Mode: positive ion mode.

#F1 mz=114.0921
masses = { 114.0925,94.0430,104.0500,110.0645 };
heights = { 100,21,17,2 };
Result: Ion formula probably C6H12NO+. This scan alone may not settle the call. It comes off at 3.3 min.

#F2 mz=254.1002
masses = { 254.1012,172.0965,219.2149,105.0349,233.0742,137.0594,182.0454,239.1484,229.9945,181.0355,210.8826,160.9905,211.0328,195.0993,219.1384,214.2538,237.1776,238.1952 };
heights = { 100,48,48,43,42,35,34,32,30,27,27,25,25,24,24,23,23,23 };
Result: Ion formula probably C10H17NNaO5+. This scan alone may not settle the call. Some main peaks are unassigned, so the spectrum may be mixed. It comes off at 3.3 min.

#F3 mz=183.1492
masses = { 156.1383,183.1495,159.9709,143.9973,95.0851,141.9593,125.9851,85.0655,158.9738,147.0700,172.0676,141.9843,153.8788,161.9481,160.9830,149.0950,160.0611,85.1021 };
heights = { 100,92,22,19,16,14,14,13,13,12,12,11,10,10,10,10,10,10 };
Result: Composition C10H19N2O+; not identified further. This scan alone may not settle the call. It comes off at 3.3 min.

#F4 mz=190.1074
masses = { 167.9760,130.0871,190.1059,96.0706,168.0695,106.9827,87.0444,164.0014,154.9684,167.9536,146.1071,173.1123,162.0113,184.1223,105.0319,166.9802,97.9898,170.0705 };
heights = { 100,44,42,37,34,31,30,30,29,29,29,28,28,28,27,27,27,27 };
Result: Ion formula probably C8H16NO4+. This scan alone may not settle the call. Some main peaks are unassigned, so the spectrum may be mixed. It comes off at 3.3 min.

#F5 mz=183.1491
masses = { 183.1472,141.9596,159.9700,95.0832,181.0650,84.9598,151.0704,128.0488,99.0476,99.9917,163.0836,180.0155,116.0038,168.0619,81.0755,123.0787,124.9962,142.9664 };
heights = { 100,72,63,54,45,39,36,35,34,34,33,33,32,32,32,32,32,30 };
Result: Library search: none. No formula scored well. It comes off at 3.4 min.

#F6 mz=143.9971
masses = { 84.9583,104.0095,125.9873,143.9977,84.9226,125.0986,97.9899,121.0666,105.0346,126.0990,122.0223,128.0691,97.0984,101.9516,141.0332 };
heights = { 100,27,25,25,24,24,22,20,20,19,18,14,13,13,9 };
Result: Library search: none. No formula scored well. Precursor loses H2O to 125.9873, C3H9N to 84.9226. It comes off at 3.4 min.

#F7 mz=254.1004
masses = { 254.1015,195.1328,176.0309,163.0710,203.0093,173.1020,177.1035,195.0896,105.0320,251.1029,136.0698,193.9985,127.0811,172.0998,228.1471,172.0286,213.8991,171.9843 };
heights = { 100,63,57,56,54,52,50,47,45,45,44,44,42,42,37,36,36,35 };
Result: Composition C10H17NNaO5+; not identified further. This scan alone may not settle the call. Some main peaks are unassigned, so the spectrum may be mixed. It comes off at 3.4 min.

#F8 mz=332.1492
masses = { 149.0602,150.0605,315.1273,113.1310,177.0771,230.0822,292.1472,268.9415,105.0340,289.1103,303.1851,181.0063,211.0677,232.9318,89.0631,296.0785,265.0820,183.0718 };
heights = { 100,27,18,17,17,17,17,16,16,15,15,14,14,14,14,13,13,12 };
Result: Ion formula probably C18H22NO5+. It comes off at 3.4 min.

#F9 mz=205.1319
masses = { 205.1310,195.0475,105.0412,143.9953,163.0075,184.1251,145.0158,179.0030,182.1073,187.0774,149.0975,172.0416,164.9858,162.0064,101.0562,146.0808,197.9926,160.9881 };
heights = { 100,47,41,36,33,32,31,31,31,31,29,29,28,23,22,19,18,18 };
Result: Ion formula probably C10H18N2NaO+. Another ion of the same compound would help confirm this. Some main peaks are unassigned, so the spectrum may be mixed. It comes off at 3.4 min.

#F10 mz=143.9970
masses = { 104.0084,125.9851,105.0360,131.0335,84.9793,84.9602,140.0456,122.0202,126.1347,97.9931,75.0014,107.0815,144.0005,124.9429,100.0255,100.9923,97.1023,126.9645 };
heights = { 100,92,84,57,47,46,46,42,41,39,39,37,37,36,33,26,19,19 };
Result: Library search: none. No formula scored well. Precursor loses H2O to 125.9851. It comes off at 3.4 min.

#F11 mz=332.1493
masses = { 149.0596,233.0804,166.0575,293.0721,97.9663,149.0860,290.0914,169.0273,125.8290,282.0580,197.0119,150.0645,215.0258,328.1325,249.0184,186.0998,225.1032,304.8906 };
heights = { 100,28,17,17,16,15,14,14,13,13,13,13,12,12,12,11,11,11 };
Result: Ion formula probably C18H22NO5+. Some main peaks are unassigned, so the spectrum may be mixed. It comes off at 3.5 min.

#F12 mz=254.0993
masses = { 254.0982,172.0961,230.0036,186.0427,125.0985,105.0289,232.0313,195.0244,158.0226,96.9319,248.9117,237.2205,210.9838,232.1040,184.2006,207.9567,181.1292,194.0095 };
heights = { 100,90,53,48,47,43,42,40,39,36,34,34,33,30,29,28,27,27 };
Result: Composition C10H17NNaO5+; not identified further. This scan alone may not settle the call. Some main peaks are unassigned, so the spectrum may be mixed. It comes off at 3.5 min.

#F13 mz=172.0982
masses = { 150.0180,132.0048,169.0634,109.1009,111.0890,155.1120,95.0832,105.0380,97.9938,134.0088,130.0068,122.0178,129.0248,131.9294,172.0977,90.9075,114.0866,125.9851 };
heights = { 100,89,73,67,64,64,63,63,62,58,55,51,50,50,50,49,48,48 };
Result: Ion formula probably C8H14NO3+. This scan alone may not settle the call. Some main peaks are unassigned, so the spectrum may be mixed. It comes off at 3.5 min.

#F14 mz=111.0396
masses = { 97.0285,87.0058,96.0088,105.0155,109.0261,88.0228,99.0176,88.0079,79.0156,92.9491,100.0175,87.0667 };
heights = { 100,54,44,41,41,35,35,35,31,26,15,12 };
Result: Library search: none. No formula scored well. It comes off at 3.5 min.

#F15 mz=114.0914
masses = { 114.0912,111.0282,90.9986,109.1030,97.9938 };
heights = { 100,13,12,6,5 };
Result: Ion formula probably C6H12NO+. It comes off at 3.6 min.

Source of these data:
Organism: Homo sapiens
MS platform: maXis (Bruker Daltonics maXis series)
Study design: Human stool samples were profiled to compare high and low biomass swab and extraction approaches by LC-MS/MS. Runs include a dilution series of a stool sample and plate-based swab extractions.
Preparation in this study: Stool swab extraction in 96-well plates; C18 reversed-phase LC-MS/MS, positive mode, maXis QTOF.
Material: human stool
Project: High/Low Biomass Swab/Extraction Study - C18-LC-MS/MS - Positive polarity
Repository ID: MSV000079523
